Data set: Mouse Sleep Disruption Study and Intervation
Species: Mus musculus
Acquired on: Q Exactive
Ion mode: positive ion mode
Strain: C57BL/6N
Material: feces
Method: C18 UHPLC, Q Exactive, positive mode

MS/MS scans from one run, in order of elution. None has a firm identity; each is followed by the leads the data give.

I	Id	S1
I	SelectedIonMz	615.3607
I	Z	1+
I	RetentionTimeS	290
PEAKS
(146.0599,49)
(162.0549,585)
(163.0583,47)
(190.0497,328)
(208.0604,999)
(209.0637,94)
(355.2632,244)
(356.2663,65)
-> Best ion formula, uncertain: C34H51N2O8+.
Peaks: 146.0599 C9H8NO+; 162.0549 C9H8NO2+; 190.0497 C10H8NO3+; 208.0604 C10H10NO4+; 355.2632 C24H35O2+

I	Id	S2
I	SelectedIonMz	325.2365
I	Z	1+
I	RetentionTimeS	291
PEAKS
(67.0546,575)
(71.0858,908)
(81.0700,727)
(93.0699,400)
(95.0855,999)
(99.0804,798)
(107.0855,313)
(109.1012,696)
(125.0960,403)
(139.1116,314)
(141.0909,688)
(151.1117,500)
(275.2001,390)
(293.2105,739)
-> Tentatively the lipid FA 18:3;O2 methyl ester (C19H32O4, [M+H]+).
Peaks: 67.0546 C5H7+; 71.0858 C5H11+; 81.0700 C6H9+; 93.0699 C7H9+; 95.0855 C7H11+; 99.0804 C6H11O+; 107.0855 C8H11+; 109.1012 C8H13+; 125.0960 C8H13O+; 139.1116 C9H15O+; 141.0909 C8H13O2+; 151.1117 C10H15O+; 275.2001 C18H27O2+ loss of CH6O2; 293.2105 C18H29O3+ loss of CH4O

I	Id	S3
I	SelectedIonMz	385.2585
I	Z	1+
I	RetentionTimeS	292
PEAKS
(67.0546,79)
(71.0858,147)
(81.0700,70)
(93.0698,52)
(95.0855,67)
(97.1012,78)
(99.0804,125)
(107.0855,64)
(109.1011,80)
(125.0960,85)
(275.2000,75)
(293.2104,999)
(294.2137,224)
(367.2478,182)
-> Tentatively the lipid MG 18:3;O2 (C21H36O6, [M+H]+).
Peaks: 67.0546 C5H7+; 71.0858 C5H11+; 81.0700 C6H9+; 93.0698 C7H9+; 95.0855 C7H11+; 97.1012 C7H13+; 99.0804 C6H11O+; 107.0855 C8H11+; 109.1011 C8H13+; 125.0960 C8H13O+; 275.2000 C18H27O2+; 293.2104 C18H29O3+ loss of C3H8O3; 367.2478 C21H35O5+ loss of H2O

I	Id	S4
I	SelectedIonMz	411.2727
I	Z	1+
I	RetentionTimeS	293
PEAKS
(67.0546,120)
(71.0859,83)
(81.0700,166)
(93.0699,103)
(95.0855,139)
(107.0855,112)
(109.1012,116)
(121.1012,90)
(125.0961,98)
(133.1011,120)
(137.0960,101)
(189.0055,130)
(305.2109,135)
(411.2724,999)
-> Fragments with one fitting formula: 133.1011 C10H13+, 121.1012 C9H13+, 109.1012 C8H13+, 107.0855 C8H11+, 95.0855 C7H11+, 93.0699 C7H9+, 81.0700 C6H9+, 71.0859 C5H11+, 67.0546 C5H7+. Tentative formulas, best first: C23H39O6+ (90% of fragment height). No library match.

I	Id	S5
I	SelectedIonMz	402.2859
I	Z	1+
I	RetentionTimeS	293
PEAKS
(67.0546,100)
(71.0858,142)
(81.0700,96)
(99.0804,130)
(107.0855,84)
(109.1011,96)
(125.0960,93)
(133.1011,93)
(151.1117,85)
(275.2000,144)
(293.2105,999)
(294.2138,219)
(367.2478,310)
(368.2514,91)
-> Tentatively the lipid MG 18:3;O2 (C21H36O6, [M+NH4]+).
Peaks: 67.0546 C5H7+; 71.0858 C5H11+; 81.0700 C6H9+; 99.0804 C6H11O+; 107.0855 C8H11+; 109.1011 C8H13+; 125.0960 C8H13O+; 133.1011 C10H13+; 151.1117 C10H15O+; 275.2000 C18H27O2+; 293.2105 C18H29O3+; 367.2478 C21H35O5+ loss of H2O + NH3

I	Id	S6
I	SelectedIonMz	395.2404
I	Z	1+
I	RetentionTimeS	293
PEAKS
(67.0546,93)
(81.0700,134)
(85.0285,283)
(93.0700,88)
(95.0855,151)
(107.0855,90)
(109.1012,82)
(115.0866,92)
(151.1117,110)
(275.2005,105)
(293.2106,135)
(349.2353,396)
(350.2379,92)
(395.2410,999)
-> Best ion formula, uncertain: C20H36NaO6+. This ion alone may not settle the call.
Peaks: 67.0546 C5H7+; 81.0700 C6H9+; 85.0285 C4H5O2+; 93.0700 C7H9+; 95.0855 C7H11+; 107.0855 C8H11+; 109.1012 C8H13+; 151.1117 C10H15O+; 275.2005 C18H27O2+; 349.2353 C19H34NaO4+ loss of CH2O2; 395.2410 precursor

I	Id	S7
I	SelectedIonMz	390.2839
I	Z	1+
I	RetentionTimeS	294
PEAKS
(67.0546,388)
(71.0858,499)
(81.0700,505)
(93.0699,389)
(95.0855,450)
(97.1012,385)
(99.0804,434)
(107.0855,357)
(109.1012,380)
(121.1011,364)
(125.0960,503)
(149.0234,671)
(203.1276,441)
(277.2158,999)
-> Fragments with one fitting formula: 121.1011 C9H13+, 109.1012 C8H13+, 107.0855 C8H11+, 97.1012 C7H13+, 95.0855 C7H11+, 93.0699 C7H9+, 81.0700 C6H9+, 71.0858 C5H11+, 67.0546 C5H7+. No confident formula. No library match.

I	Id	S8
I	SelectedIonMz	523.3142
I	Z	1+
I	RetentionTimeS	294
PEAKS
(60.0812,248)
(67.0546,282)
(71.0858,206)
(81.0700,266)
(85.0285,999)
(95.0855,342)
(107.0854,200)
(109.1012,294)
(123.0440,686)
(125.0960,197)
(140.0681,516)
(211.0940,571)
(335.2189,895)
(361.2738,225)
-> Fragments with one fitting formula: 109.1012 C8H13+, 107.0854 C8H11+, 95.0855 C7H11+, 85.0285 C4H5O2+, 81.0700 C6H9+, 71.0858 C5H11+, 67.0546 C5H7+, 60.0812 C3H10N+. No confident formula. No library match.
